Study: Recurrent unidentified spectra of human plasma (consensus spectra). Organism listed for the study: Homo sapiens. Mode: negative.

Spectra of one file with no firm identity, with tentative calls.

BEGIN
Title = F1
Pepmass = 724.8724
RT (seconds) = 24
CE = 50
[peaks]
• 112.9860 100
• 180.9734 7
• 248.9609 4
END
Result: Likely salt cluster ion: C11H7O18F6Na8-.

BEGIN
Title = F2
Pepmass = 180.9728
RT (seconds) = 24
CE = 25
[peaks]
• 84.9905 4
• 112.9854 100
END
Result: Likely inorganic or metal-containing ion. This scan alone may not settle the call.

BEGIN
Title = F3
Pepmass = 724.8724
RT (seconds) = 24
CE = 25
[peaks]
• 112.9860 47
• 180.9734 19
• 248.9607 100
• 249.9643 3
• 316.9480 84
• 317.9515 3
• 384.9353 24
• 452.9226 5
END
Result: Likely salt cluster ion: C11H7O18F6Na8-.

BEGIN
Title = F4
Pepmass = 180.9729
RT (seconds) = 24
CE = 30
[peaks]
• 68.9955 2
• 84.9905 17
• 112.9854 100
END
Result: Likely inorganic or metal-containing ion.

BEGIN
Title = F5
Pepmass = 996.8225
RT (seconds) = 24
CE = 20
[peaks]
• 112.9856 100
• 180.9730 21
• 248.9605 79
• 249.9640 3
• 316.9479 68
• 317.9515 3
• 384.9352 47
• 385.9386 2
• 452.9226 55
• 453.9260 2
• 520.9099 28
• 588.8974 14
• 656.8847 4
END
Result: Likely salt cluster ion: C15H11O26F6Na12-.

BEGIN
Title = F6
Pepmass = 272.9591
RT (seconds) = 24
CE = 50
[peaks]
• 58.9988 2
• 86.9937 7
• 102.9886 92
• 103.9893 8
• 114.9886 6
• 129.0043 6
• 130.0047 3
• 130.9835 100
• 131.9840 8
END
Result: Likely inorganic or metal-containing ion.

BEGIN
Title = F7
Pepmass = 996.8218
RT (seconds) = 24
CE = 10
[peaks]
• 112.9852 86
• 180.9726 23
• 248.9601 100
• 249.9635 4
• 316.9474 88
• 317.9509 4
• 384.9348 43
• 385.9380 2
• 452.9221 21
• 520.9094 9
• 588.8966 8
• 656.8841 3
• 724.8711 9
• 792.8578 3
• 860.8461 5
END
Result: Likely salt cluster ion: C15H11O26F6Na12-.

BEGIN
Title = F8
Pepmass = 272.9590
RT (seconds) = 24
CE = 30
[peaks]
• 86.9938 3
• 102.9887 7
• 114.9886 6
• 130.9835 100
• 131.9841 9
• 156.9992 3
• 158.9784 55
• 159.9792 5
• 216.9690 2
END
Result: Likely inorganic or metal-containing ion.

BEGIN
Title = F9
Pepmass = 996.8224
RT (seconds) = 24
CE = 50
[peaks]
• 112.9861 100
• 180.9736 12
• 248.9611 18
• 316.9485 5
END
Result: Likely salt cluster ion: C15H11O26F6Na12-. This scan alone may not settle the call.

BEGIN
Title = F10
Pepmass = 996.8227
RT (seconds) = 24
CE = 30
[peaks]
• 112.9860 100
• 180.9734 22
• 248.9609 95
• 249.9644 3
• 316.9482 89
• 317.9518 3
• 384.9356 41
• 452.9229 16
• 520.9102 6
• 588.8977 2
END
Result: Likely salt cluster ion: C15H11O26F6Na12-.

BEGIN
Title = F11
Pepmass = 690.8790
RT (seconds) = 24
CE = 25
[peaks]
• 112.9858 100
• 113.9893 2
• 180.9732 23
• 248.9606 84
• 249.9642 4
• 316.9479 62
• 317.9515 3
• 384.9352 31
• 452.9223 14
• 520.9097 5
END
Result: Likely inorganic or metal-containing ion.

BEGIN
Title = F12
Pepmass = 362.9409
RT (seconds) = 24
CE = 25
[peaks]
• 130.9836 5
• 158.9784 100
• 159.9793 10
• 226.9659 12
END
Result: Likely inorganic or metal-containing ion.

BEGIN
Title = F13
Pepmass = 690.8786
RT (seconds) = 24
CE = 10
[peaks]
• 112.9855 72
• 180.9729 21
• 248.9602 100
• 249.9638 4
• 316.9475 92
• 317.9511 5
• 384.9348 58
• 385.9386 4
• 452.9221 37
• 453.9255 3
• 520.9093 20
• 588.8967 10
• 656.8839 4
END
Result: Likely inorganic or metal-containing ion.

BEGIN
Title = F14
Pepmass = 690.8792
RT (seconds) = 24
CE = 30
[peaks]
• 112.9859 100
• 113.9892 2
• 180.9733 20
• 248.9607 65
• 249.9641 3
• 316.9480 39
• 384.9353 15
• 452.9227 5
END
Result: Likely inorganic or metal-containing ion.

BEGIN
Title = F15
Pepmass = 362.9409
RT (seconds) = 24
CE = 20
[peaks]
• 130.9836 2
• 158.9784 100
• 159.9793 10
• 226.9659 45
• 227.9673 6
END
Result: Likely inorganic or metal-containing ion.
